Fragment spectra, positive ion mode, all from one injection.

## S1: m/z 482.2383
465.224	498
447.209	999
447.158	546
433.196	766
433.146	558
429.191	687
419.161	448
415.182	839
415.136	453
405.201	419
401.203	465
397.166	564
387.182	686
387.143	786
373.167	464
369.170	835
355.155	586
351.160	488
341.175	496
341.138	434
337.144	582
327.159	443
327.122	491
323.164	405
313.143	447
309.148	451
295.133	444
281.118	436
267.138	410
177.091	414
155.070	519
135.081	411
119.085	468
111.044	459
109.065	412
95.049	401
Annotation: The ion is C24H36NO9+. Eluted at 422 s.

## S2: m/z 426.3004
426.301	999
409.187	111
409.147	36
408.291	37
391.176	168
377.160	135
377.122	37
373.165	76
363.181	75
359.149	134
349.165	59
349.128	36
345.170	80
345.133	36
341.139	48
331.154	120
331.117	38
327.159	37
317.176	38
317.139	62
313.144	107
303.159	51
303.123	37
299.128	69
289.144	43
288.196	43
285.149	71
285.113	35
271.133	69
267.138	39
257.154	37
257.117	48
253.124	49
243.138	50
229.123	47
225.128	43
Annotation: Neutral losses: H2O to 408.291. No formula scored well. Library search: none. Eluted at 423 s.

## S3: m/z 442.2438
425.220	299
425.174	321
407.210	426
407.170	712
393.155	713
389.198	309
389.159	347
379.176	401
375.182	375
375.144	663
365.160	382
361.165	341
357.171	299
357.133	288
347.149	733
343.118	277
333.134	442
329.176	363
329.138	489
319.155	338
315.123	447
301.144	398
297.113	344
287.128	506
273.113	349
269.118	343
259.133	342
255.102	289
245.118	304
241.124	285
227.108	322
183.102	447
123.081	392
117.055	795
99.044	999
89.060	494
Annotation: C22H36NO8+; most likely C22H32O8 as [M+NH4]+. No structure assigned. Eluted at 423 s.

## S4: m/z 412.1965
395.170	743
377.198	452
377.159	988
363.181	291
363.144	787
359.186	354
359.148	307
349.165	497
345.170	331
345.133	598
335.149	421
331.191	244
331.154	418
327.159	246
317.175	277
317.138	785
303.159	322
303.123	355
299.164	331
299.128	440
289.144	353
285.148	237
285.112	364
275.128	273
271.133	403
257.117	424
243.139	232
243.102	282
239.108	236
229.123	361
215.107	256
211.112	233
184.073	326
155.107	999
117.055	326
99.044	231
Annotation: Neutral losses: NH3 to 395.170, H2O + NH3 to 377.159. Candidate ion formulas, none certain: C20H30NO8+, score 0.88. The first would be C20H26O8 as [M+NH4]+. If C20H30NO8+: assigned ions: 395.170 C20H27O8+, 377.159 C20H25O7+, 363.144 C19H23O7+, 359.148 C20H23O6+, 349.165 C19H25O6+, 345.133 C19H21O6+, 335.149 C18H23O6+, 331.154 C19H23O5+, 317.175 C19H25O4+, 317.138 C18H21O5+, 303.159 C18H23O4+, 303.123 C17H19O5+, 299.164 C19H23O3+, 299.128 C18H19O4+, 289.144 C17H21O4+, 285.148 C18H21O3+, 285.112 C17H17O4+, 275.128 C16H19O4+, 271.133 C17H19O3+, 243.139 C16H19O2+, 229.123 C15H17O2+, 215.107 C14H15O2+, 211.112 C15H15O+, 155.107 C9H15O2+, 117.055 C5H9O3+, 99.044 C5H7O2+. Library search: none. Eluted at 424 s.

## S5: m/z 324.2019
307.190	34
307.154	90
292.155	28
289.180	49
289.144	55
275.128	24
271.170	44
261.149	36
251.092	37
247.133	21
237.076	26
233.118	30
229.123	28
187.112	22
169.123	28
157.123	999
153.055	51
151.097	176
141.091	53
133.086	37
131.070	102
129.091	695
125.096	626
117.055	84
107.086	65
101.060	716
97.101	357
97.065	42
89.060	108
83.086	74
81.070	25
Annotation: C14H30NO7+; most likely C14H26O7 as [M+NH4]+. No structure assigned. Eluted at 424 s.
Fragment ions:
  83.086 C6H11+
  89.060 C4H9O2+
  97.065 C6H9O+
  97.101 C7H13+
  101.060 C5H9O2+
  107.086 C8H11+
  117.055 C5H9O3+
  125.096 C8H13O+
  129.091 C7H13O2+
  131.070 C6H11O3+
  141.091 C8H13O2+
  151.097 C6H15O4+
  153.055 C8H9O3+
  157.123 C9H17O2+

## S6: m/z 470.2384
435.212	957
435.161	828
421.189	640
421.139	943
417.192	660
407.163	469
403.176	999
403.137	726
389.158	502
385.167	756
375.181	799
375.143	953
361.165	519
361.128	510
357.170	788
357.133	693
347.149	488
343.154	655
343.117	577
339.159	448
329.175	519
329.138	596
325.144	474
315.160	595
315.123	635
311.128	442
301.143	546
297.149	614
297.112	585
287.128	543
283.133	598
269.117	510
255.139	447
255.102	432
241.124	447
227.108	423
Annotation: C23H36NO9+; most likely C23H32O9 as [M+NH4]+. No structure assigned. Eluted at 428 s.

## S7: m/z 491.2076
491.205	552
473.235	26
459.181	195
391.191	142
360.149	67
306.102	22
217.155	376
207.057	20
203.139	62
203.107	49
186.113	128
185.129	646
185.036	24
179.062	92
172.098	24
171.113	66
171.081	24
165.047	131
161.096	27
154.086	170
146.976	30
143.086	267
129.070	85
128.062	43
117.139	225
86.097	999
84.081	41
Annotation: Ion formula probably C23H37Cl2N2O5+. Eluted at 432 s.
Fragment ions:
  84.081 C5H10N+
  86.097 C5H12N+
  117.139 C6H17N2+
  129.070 C10H9+
  143.086 C11H11+
  154.086 C8H12NO2+
  165.047 C10H10Cl+
  171.113 C8H15N2O2+
  179.062 C11H12Cl+
  185.129 C9H17N2O2+
  186.113 C9H16NO3+
  203.107 C13H15O2+
  203.139 C9H19N2O3+
  217.155 C10H21N2O3+
  360.149 C18H28Cl2NO2+
  391.191 C19H33Cl2N2O2+
  459.181 C22H33Cl2N2O4+
  491.205 precursor

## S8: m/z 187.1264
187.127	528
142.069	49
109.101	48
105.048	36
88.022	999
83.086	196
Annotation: Likely 3-cyclohexyl-1,1-dimethylthiourea, CN(C)C(=S)NC1CCCCC1 (C9H18N2S, [M+H]+). Eluted at 433 s.
Fragment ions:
  83.086 C6H11+ from *C1CCCCC1
  88.022 C3H6NS+
  109.101 C8H13+
  142.069 C7H12NS+
  187.127 precursor
Candidates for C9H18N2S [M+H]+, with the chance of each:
  3-cyclohexyl-1,1-dimethylthiourea, CN(C)C(=S)NC1CCCCC1: 75%
  none of these: 25%

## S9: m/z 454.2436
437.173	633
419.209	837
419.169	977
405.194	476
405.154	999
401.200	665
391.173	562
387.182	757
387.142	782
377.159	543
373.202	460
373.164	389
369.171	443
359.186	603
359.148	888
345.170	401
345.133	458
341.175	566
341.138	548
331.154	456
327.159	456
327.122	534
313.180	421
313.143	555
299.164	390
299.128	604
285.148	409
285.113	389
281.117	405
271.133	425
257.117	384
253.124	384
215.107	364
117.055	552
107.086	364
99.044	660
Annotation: C23H36NO8+; most likely C23H32O8 as [M+NH4]+. No structure assigned. Eluted at 437 s.

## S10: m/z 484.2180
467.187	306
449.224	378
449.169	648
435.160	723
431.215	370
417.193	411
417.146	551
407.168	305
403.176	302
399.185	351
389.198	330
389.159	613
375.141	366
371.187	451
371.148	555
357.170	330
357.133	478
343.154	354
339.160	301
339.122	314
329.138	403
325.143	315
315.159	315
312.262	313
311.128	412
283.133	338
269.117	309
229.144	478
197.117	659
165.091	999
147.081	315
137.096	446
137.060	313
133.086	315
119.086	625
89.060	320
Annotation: Ion formula probably C23H34NO10+. Eluted at 438 s.
Fragment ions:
  89.060 C4H9O2+
  119.086 C9H11+
  133.086 C6H13O3+
  137.060 C8H9O2+
  137.096 C9H13O+
  147.081 C10H11O+
  165.091 C10H13O2+
  197.117 C11H17O3+
  229.144 C12H21O4+
  315.159 C19H23O4+
  325.143 C20H21O4+
  339.122 C20H19O5+
  339.160 C21H23O4+
  343.154 C20H23O5+
  357.133 C20H21O6+
  357.170 C21H25O5+
  371.148 C21H23O6+
  371.187 C22H27O5+
  389.159 C21H25O7+
  403.176 C22H27O7+
  431.215 C20H33NO9+•

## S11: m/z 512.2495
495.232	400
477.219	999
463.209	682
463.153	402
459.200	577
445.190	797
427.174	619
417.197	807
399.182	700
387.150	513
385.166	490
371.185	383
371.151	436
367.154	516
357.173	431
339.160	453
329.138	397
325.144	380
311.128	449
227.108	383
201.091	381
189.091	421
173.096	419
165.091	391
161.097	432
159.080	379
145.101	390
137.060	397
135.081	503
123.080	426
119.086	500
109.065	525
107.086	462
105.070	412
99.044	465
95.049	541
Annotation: C25H38NO10+; most likely C25H34O10 as [M+NH4]+. No structure assigned. Eluted at 440 s.
Fragment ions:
  95.049 C6H7O+
  99.044 C5H7O2+
  105.070 C8H9+
  107.086 C8H11+
  109.065 C7H9O+
  119.086 C9H11+
  123.080 C8H11O+
  135.081 C9H11O+
  137.060 C8H9O2+
  145.101 C11H13+
  159.080 C11H11O+
  161.097 C11H13O+
  165.091 C10H13O2+
  173.096 C12H13O+
  189.091 C12H13O2+
  201.091 C13H13O2+
  367.154 C22H23O5+
  371.185 C22H27O5+
  385.166 C22H25O6+

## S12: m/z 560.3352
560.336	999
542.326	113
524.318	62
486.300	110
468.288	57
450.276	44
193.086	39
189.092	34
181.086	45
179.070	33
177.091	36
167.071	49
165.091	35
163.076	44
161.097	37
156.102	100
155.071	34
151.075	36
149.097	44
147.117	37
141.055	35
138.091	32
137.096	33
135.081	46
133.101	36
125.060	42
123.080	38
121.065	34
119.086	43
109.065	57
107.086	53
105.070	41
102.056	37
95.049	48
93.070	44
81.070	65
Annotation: A weak lead: LPC 20:4;O, C28H50NO8P, [M+H]+. The call may need more than this one scan. Eluted at 440 s.
Fragment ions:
  81.070 C6H9+
  93.070 C7H9+
  95.049 C6H7O+
  102.056 C4H8NO2+
  105.070 C8H9+
  107.086 C8H11+
  109.065 C7H9O+
  119.086 C9H11+
  121.065 C8H9O+
  123.080 C8H11O+
  125.060 C7H9O2+
  133.101 C10H13+
  135.081 C9H11O+
  137.096 C9H13O+
  138.091 C8H12NO+
  141.055 C7H9O3+
  147.117 C11H15+
  149.097 C10H13O+
  151.075 C9H11O2+
  155.071 C8H11O3+
  156.102 C8H14NO2+
  161.097 C11H13O+
  163.076 C10H11O2+
  165.091 C10H13O2+
  167.071 C9H11O3+
  177.091 C11H13O2+
  179.070 C10H11O3+
  181.086 C10H13O3+
  189.092 C12H13O2+
  193.086 C11H13O3+
  468.288 C25H43NO5P+
  486.300 C25H45NO6P+
  542.326 C28H49NO7P+
  560.336 precursor

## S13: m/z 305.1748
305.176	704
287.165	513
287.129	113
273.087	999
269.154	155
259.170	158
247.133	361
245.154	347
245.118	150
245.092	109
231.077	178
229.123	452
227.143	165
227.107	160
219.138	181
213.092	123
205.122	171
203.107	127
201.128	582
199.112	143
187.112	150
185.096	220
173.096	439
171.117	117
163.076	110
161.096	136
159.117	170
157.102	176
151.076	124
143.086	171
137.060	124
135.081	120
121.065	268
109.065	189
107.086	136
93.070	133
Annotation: The ion is C18H25O4+. Eluted at 442 s.
Fragment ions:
  93.070 C7H9+
  107.086 C8H11+
  109.065 C7H9O+
  121.065 C8H9O+
  135.081 C9H11O+
  137.060 C8H9O2+
  143.086 C11H11+
  151.076 C9H11O2+
  157.102 C12H13+
  159.117 C12H15+
  161.096 C11H13O+
  163.076 C10H11O2+
  171.117 C13H15+
  173.096 C12H13O+
  185.096 C13H13O+
  187.112 C13H15O+
  199.112 C14H15O+
  201.128 C14H17O+
  203.107 C13H15O2+
  205.122 C13H17O2+
  219.138 C14H19O2+
  227.107 C15H15O2+
  227.143 C16H19O+
  229.123 C15H17O2+
  245.118 C15H17O3+
  245.154 C16H21O2+
  247.133 C15H19O3+
  259.170 C17H23O2+
  269.154 C18H21O2+
  287.165 C18H23O3+
  305.176 precursor

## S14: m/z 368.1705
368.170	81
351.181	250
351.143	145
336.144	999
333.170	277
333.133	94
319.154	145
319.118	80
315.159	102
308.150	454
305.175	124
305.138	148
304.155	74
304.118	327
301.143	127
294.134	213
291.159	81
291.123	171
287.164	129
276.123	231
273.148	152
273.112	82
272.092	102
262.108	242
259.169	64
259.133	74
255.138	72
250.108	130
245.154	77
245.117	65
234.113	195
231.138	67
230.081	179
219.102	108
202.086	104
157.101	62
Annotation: C18H26NO7+; most likely C18H25NO7 as [M+H]+. No structure assigned. Eluted at 444 s.
Fragment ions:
  157.101 C12H13+
  202.086 C12H12NO2+
  219.102 C13H15O3+
  231.138 C15H19O2+
  234.113 C13H16NO3+
  245.117 C15H17O3+
  245.154 C16H21O2+
  250.108 C13H16NO4+
  255.138 C17H19O2+
  259.133 C16H19O3+
  259.169 C17H23O2+
  262.108 C14H16NO4+
  272.092 C15H14NO4+
  273.112 C16H17O4+
  273.148 C17H21O3+
  276.123 C15H18NO4+
  291.123 C16H19O5+
  291.159 C17H23O4+
  294.134 C15H20NO5+
  304.118 C16H18NO5+
  304.155 C17H22NO4+
  305.138 C17H21O5+
  308.150 C16H22NO5+
  319.118 C17H19O6+
  333.133 C18H21O6+
  336.144 C17H22NO6+
  351.143 C18H23O7+
  368.170 precursor

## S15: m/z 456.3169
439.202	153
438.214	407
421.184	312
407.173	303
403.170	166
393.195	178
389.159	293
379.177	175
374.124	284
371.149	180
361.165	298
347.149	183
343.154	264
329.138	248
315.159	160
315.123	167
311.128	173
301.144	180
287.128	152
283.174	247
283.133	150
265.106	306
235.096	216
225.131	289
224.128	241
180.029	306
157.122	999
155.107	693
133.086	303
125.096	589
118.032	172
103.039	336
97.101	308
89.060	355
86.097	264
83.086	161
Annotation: The ion is C21H46NO9+. Eluted at 448 s.

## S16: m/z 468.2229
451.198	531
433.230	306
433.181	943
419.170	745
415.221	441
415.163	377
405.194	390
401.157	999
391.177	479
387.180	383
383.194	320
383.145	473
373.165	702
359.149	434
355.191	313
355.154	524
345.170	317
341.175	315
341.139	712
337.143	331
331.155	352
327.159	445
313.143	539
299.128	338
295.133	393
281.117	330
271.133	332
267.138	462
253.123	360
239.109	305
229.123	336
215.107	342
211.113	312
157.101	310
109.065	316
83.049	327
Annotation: The ion is C23H34NO9+. Eluted at 448 s.
Fragment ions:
  83.049 C5H7O+
  109.065 C7H9O+
  157.101 C12H13+
  211.113 C15H15O+
  215.107 C14H15O2+
  229.123 C15H17O2+
  253.123 C17H17O2+
  271.133 C17H19O3+
  327.159 C20H23O4+
  331.155 C19H23O5+
  341.139 C20H21O5+
  341.175 C21H25O4+
  345.170 C20H25O5+
  355.154 C21H23O5+
  355.191 C22H27O4+
  359.149 C20H23O6+
  373.165 C21H25O6+
  383.194 C19H29NO7+•
  387.180 C22H27O6+
  415.221 C20H33NO8+•
  419.170 C22H27O8+
  451.198 C23H31O9+

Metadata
Source given for the study: Ocean Environmental Samples
Mass spectrometer: Q Exactive
Method: Q Exactive
Data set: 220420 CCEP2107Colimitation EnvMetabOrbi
Keywords: Ocean
MassIVE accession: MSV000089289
